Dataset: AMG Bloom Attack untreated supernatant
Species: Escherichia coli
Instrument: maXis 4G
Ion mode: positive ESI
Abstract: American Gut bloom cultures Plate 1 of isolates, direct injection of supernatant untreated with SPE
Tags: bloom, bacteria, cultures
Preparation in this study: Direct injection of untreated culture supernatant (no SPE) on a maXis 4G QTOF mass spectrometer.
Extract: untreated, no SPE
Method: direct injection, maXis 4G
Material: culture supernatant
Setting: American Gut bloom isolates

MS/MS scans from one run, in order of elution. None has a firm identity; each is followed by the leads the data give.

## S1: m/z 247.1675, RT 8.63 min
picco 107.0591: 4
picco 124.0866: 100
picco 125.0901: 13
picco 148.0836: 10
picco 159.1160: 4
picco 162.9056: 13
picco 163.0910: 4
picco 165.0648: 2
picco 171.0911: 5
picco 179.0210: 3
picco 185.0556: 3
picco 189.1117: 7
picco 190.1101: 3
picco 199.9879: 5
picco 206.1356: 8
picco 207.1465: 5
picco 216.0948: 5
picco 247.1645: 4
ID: Tentative composition C12H19N6+. This scan alone may not settle the call.
Annotated peaks: 247.1645: C12H19N6+ precursor; 124.0866: C6H10N3+ loss of C6H9N3

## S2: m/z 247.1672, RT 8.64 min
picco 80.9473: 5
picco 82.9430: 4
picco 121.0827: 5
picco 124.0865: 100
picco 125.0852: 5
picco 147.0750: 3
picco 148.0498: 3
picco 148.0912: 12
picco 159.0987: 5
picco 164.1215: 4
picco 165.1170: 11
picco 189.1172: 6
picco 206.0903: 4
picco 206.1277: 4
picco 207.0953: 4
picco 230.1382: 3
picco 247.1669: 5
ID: Tentative composition C12H19N6+. This scan alone may not settle the call.
Annotated peaks: 247.1669: C12H19N6+ precursor; 124.0865: C6H10N3+ loss of C6H9N3

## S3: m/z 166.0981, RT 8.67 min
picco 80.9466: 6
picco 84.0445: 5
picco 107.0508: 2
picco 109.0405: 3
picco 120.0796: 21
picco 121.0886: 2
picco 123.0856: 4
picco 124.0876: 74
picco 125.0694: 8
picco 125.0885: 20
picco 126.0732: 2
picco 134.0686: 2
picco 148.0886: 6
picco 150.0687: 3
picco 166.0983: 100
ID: Ion C8H12N3O+, likely [M+H]+ of C8H11N3O; structure open. This scan alone may not settle the call.
Annotated peaks: 166.0983: C8H12N3O+ precursor; 124.0876: C6H10N3+ loss of C2H2O; 84.0445: C4H6NO+ loss of C4H6N2
Ranked candidates for C8H11N3O [M+H]+: N-(2,5-dimethylpyrimidin-4-yl)acetamide, CC(=O)Nc1nc(C)ncc1C (in silico) (7%); N-(4,6-dimethylpyrimidin-2-yl)acetamide, CC(=O)Nc1nc(C)cc(C)n1 (3%); other (90%)

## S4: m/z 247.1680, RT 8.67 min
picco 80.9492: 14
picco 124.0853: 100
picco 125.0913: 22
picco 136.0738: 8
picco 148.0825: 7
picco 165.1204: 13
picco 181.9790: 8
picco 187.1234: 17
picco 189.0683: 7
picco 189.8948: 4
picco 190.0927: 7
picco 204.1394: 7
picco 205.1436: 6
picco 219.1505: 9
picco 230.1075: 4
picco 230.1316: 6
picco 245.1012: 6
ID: Tentative composition C12H19N6+. This scan alone may not settle the call. Much of the strong signal is not assigned to this ion.

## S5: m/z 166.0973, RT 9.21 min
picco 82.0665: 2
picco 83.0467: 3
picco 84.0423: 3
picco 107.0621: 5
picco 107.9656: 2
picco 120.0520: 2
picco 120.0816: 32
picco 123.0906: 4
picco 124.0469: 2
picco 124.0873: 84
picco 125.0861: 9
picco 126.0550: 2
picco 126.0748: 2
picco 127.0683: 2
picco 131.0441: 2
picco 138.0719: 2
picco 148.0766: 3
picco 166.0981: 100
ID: Ion C8H12N3O+, likely [M+H]+ of C8H11N3O; structure open. This scan alone may not settle the call.
Annotated peaks: 166.0981: C8H12N3O+ precursor; 124.0873: C6H10N3+ loss of C2H2O

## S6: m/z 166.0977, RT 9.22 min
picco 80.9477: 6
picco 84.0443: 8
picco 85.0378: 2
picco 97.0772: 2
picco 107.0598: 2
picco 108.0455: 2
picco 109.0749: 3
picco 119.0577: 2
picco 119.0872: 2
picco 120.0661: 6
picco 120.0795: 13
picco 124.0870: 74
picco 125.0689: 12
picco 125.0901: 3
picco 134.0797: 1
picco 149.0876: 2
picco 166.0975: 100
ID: Ion C8H12N3O+, likely [M+H]+ of C8H11N3O; structure open. This scan alone may not settle the call.
Annotated peaks: 166.0975: C8H12N3O+ precursor; 124.0870: C6H10N3+ loss of C2H2O; 84.0443: C4H6NO+ loss of C4H6N2
Ranked candidates for C8H11N3O [M+H]+: N-(2,4-diaminophenyl)acetamide, CC(=O)Nc1ccc(N)cc1N (10%); other (90%)

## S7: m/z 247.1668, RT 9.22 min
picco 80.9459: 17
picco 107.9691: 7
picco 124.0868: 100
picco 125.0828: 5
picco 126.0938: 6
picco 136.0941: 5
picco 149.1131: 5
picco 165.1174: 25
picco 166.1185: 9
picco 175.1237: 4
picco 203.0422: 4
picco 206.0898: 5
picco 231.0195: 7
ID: The ion is C12H19N6+. This scan alone may not settle the call.
Annotated peaks: 125.0828: C5H9N4+ loss of C7H10N2; 124.0868: C6H10N3+ loss of C6H9N3

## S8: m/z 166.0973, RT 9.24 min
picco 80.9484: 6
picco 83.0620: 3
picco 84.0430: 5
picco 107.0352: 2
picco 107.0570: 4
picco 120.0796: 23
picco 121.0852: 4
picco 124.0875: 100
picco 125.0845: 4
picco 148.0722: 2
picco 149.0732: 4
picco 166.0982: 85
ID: Ion C8H12N3O+, likely [M+H]+ of C8H11N3O; structure open. This scan alone may not settle the call.
Annotated peaks: 166.0982: C8H12N3O+ precursor; 124.0875: C6H10N3+ loss of C2H2O
Ranked candidates for C8H11N3O [M+H]+: N-(2,5-dimethylpyrimidin-4-yl)acetamide, CC(=O)Nc1nc(C)ncc1C (in silico) (7%); N-(4,6-dimethylpyrimidin-2-yl)acetamide, CC(=O)Nc1nc(C)cc(C)n1 (3%); other (90%)

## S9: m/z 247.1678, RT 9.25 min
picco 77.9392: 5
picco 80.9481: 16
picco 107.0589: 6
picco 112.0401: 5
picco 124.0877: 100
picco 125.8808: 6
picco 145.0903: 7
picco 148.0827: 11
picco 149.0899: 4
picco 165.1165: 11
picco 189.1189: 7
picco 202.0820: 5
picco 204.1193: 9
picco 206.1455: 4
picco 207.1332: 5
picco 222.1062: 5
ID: The ion is C12H19N6+. This scan alone may not settle the call.
Annotated peaks: 124.0877: C6H10N3+ loss of C6H9N3

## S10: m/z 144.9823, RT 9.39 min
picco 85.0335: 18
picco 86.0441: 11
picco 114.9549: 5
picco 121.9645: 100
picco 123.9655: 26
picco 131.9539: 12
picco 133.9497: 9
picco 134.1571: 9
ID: Tentative composition C2H7ClO3P+. This scan alone may not settle the call. Much of the strong signal is not assigned to this ion.

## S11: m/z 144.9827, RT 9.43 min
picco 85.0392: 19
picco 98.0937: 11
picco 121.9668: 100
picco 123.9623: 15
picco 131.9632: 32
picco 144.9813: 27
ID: Tentative composition C5H2N2NaS+. Much of the strong signal is not assigned to this ion.

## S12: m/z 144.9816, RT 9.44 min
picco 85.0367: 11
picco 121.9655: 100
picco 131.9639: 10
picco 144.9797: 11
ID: Tentative composition C2H7ClO3P+. This scan alone may not settle the call. Much of the strong signal is not assigned to this ion.

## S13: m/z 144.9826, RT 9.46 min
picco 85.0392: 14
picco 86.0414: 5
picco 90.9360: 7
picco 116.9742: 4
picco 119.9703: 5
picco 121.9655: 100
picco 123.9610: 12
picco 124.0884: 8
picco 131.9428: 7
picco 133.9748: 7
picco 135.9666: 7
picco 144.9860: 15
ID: Tentative composition C5H2N2NaS+. Much of the strong signal is not assigned to this ion.

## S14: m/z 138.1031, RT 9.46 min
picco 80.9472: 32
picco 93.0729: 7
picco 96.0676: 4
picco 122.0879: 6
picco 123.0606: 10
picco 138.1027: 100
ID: Ion C7H12N3+, likely [M+H]+ of C7H11N3; structure open.

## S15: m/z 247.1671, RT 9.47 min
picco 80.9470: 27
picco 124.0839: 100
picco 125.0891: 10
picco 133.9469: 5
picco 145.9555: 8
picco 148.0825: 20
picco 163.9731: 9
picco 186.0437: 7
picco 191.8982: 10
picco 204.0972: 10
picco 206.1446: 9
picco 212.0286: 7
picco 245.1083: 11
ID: Tentative composition C12H19N6+. This scan alone may not settle the call. Much of the strong signal is not assigned to this ion.

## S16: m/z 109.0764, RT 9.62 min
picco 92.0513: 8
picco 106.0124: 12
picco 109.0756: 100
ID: The ion is C6H9N2+. This scan alone may not settle the call.

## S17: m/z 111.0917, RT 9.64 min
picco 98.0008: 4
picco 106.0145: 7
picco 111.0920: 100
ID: Tentative composition C6H11N2+.

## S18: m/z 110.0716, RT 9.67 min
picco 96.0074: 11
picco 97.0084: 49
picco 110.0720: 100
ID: The ion is C5H8N3+. This scan alone may not settle the call.

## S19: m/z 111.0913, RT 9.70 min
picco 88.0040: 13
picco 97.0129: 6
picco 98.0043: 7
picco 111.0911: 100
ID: The ion is C6H11N2+. This scan alone may not settle the call.

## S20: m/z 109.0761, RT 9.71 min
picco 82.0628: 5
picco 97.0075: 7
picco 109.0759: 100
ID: Tentative composition C6H9N2+. This scan alone may not settle the call.

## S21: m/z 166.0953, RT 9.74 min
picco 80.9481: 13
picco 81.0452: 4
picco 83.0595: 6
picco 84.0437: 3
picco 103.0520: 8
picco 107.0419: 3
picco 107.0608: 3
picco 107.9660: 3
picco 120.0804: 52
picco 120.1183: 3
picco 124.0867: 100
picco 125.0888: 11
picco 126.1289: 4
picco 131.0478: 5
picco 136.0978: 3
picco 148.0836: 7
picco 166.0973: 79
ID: By mass alone: 124.0867 C6H10N3+, 120.0804 C8H10N+. Possible markers: 120.0804 (phenylalanine immonium). No formula scored well. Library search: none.

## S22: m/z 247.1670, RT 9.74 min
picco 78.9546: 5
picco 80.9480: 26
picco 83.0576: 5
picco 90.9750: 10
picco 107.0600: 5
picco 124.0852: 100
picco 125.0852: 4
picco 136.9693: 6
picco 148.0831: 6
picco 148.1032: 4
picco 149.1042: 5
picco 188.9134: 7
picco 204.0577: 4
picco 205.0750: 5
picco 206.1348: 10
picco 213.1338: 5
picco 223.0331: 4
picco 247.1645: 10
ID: Tentative composition C12H19N6+. This scan alone may not settle the call. Much of the strong signal is not assigned to this ion.

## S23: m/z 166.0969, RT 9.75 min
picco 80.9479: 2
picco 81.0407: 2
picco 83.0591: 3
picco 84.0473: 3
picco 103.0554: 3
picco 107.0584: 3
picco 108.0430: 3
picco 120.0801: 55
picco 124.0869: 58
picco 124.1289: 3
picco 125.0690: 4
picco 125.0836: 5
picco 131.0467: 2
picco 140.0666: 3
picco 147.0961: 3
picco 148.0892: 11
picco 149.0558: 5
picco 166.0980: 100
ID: Tentative composition C8H12N3O+. This scan alone may not settle the call.

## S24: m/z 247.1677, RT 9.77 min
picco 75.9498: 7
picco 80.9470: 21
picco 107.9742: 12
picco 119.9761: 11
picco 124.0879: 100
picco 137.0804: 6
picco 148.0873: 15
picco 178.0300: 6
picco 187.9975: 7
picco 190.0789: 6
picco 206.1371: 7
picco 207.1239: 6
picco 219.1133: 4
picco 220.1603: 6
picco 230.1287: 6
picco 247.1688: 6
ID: Tentative composition C12H19N6+. This scan alone may not settle the call.
Annotated peaks: 247.1688: C12H19N6+ precursor; 148.0873: C8H10N3+ loss of C4H9N3; 124.0879: C6H10N3+ loss of C6H9N3

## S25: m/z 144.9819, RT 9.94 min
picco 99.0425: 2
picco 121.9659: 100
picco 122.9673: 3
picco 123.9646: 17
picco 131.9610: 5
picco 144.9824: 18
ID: Likely inorganic or metal-containing ion.
